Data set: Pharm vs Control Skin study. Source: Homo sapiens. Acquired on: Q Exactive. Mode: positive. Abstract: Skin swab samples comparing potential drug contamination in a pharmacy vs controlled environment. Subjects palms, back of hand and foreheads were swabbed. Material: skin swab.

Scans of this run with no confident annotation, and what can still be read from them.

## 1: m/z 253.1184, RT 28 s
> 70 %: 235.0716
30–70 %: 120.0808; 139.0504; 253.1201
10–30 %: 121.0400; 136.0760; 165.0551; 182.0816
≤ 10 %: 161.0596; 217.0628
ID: Low-mass fragments fit 139.0504 C6H7N2O2+, 136.0760 C8H10NO+, 120.0808 C8H10N+. Commonly read as 120.0808 (phenylalanine immonium), though other structures fit. Formula: undetermined. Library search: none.

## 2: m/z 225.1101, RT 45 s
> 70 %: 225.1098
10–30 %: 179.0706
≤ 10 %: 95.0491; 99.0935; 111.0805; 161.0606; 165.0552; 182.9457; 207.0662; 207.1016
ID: Tentative composition C10H18NaO4+. May be an in-source fragment.

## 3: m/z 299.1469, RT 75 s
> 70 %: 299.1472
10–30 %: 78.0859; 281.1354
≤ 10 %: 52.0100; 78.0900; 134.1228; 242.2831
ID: Composition C13H24NaO6+; not identified further. A better scan would help confirm this.

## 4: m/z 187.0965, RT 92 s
> 70 %: 123.0806 [C8H11O+ loss of CH2O2 + H2O]
30–70 %: 95.0857 [C7H11+ loss of C2H4O4]; 151.0757 [C9H11O2+ loss of 2 H2O]; 155.0340
10–30 %: 79.0546 [C6H7+ loss of C3H8O4]; 81.0702 [C6H9+ loss of C3H6O4]; 105.0699 [C8H9+ loss of CH6O4]; 127.0392 [C6H7O3+ loss of C3H8O]; 141.0912 [C8H13O2+ loss of CH2O2]; 169.0863 [C9H13O3+ loss of H2O]
ID: C9H15O4+; most likely C9H14O4 as [M+H]+. No structure assigned.

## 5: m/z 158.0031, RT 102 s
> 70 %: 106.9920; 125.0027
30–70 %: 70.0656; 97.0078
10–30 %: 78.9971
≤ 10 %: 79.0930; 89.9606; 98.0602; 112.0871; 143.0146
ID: Formula: undetermined. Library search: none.

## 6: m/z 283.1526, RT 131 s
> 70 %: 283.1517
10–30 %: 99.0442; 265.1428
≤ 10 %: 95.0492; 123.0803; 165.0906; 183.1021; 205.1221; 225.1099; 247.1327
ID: Neutral losses: H2O to 265.1428, 2 H2O to 247.1327. Low-mass fragments fit 123.0803 C8H11O+, 99.0442 C5H7O2+, 95.0492 C6H7O+. Formula: undetermined. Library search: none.

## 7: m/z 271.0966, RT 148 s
> 70 %: 271.0966 [precursor]
30–70 %: 165.0699 [C13H9+ loss of C3H6O4]; 183.0806 [C13H11O+ loss of C3H4O3]; 211.0754 [C14H11O2+ loss of C2H4O2]
10–30 %: 119.0493 [C8H7O+ loss of C8H8O3]; 153.0702 [C12H9+ loss of C4H6O4]; 155.0857 [C12H11+ loss of C4H4O4]; 193.0647 [C14H9O+ loss of C2H6O3]; 221.0599 [C15H9O2+ loss of CH6O2]; 225.0921 [C15H13O2+ loss of CH2O2]
ID: Tentatively COc1cc(C=Cc2ccc(O)c(C=O)c2)ccc1O or a related isomer (C16H14O4, [M+H]+). Class: Stilbenes.
Candidates for C16H14O4 [M+H]+, with the chance of each: COc1cc(C=Cc2ccc(O)c(C=O)c2)ccc1O (0.12); COc1cc(C=Cc2ccc(O)cc2)cc(C=O)c1O (in silico) (0.05); other (0.83)

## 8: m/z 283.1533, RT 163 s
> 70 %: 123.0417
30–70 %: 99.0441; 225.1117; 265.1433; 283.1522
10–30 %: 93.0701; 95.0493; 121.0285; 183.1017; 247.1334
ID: Neutral losses: H2O to 265.1433, 2 H2O to 247.1334. Low-mass fragments fit 99.0441 C5H7O2+, 95.0493 C6H7O+, 93.0701 C7H9+. Formula: undetermined. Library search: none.

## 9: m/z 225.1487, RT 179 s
> 70 %: 189.0913
30–70 %: 161.0963 [C11H13O+ loss of C2H8O2]; 171.0807; 179.1068 [C11H15O2+ loss of C2H6O]; 207.1019; 207.1380 [C13H19O2+ loss of H2O]
10–30 %: 95.0492 [C6H7O+ loss of C7H14O2]; 107.0492 [C7H7O+ loss of C6H14O2]; 133.1014 [C10H13+ loss of C3H8O3]; 225.1473 [precursor]
ID: C13H21O3+; most likely C13H20O3 as [M+H]+. No structure assigned.

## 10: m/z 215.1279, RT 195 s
> 70 %: 133.1013 [C10H13+ loss of CH6O4]; 215.1277 [precursor]
30–70 %: 151.1119 [C10H15O+ loss of CH2O2 + H2O]
10–30 %: 67.0546 [C5H7+ loss of C6H12O4]; 91.0544 [C7H7+ loss of C4H12O4]; 95.0857 [C7H11+ loss of C4H8O4]; 109.1013 [C8H13+ loss of C3H6O4]; 123.0802 [C8H11O+ loss of C3H8O3]; 161.0960 [C11H13O+ loss of 3 H2O]; 179.1071 [C11H15O2+ loss of 2 H2O]
ID: Tentatively the lipid FA 11:2;O2 (C11H18O4, [M+H]+).

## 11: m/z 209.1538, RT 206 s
> 70 %: 121.0648 [C8H9O+ loss of C5H12O]; 149.0600
30–70 %: 71.0495 [C4H7O+ loss of C9H14O]; 93.0700 [C7H9+ loss of C6H12O2]; 106.0413 [C7H6O+•]; 125.0599 [C7H9O2+ loss of C6H12]; 133.1013 [C10H13+ loss of C3H8O2]; 151.1118 [C10H15O+ loss of C3H6O]; 177.0548; 209.1537 [precursor]
ID: C13H21O2+; most likely C13H20O2 as [M+H]+. No structure assigned.

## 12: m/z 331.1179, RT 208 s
> 70 %: 331.1181 [precursor]
10–30 %: 97.0651 [C6H9O+]; 137.0603 [C8H9O2+ loss of C10H10O4]; 151.0763 [C9H11O2+ loss of C9H8O4]; 211.0760 [C14H11O2+ loss of C4H8O4]; 238.0635 [C15H10O3+•]
≤ 10 %: 107.0859 [C8H11+]; 183.0809 [C13H11O+ loss of C5H8O5]; 255.1018 [C16H15O3+ loss of C2H4O3]; 271.0978 [C16H15O4+ loss of C2H4O2]
ID: C18H19O6+; most likely C18H18O6 as [M+H]+. No structure assigned.
Candidates for C18H18O6 [M+H]+, with the chance of each: COc1cc2c(c(OC)c1)Oc1cc(C)cc(OC)c1C(=O)OC2 (0.05); COC1=C(OC)C(=O)C(Cc2ccc(CC(=O)O)cc2)=C(C)C1=O (0.04); Dehydrodiveratraldehyde, COc1cc(C=O)cc(-c2cc(C=O)cc(OC)c2OC)c1OC (0.04); other (0.87)

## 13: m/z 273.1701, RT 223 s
> 70 %: 97.1013 [C7H13+ loss of C7H12O5]; 125.0963 [C8H13O+ loss of C6H12O4]
30–70 %: 107.0857 [C8H11+ loss of C6H14O5]; 189.1122 [C9H17O4+ loss of C5H8O]; 217.1442 [C11H21O4+ loss of C3H4O]; 273.1695 [precursor]
10–30 %: 55.0548 [C4H7+]; 83.0858 [C6H11+ loss of C8H14O5]; 135.0804 [C9H11O+ loss of C5H14O4]; 153.0910 [C9H13O2+ loss of C5H12O3]
ID: C14H25O5+; most likely C14H24O5 as [M+H]+. No structure assigned.

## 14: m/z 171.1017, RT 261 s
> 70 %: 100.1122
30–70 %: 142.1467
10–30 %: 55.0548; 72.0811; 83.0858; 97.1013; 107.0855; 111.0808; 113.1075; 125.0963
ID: C9H15O3+; most likely C9H14O3 as [M+H]+. No structure assigned. Some main peaks are unassigned, so the spectrum may be mixed.

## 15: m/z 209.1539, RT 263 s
> 70 %: 209.1540 [precursor]
10–30 %: 93.0702 [C7H9+ loss of C6H12O2]; 99.0441 [C5H7O2+ loss of C8H14]; 106.0413 [C7H6O+•]; 121.0649 [C8H9O+ loss of C5H12O]; 123.0805 [C8H11O+ loss of C5H10O]; 133.1011 [C10H13+ loss of C3H8O2]; 149.0595; 151.1120 [C10H15O+ loss of C3H6O]; 177.0543
ID: C13H21O2+; most likely C13H20O2 as [M+H]+. No structure assigned.
